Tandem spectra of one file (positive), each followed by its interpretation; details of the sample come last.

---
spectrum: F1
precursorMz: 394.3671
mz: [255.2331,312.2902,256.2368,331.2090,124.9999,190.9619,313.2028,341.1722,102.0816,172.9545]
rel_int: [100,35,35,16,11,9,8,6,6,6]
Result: Best ion formula, uncertain: C25H48NO2+. This scan alone may not settle the call. RT = 7.8 min

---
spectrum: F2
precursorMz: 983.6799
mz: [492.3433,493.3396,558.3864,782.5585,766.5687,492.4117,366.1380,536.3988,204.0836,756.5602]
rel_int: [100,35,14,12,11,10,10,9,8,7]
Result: Probably LPE O-20:2, C25H50NO6P, as [2M+H]+. This ion alone may not settle the call. RT = 7.7 min.
Fragment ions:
- 492.3433 C25H51NO6P+

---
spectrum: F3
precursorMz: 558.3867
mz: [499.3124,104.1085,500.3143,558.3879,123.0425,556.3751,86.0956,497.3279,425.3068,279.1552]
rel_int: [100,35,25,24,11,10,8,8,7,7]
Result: A weak lead: LPC O-20:1, C28H58NO6P, [M+Na]+. RT = 7.8 min.
Fragment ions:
- 86.0956 C5H12N+
- 499.3124 C25H49NaO6P+
- 558.3879 C28H58NNaO6P+ (precursor)

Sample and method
Source: Homo sapiens
Mass spectrometer: maXis
Clinical group: cystic fibrosis
Method: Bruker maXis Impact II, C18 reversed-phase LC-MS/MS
Material: sputum
Extract: ethyl acetate and methanol
Project: Longitudinal CF Sputum Samples
Keywords: Cystic Fibrosis
Repository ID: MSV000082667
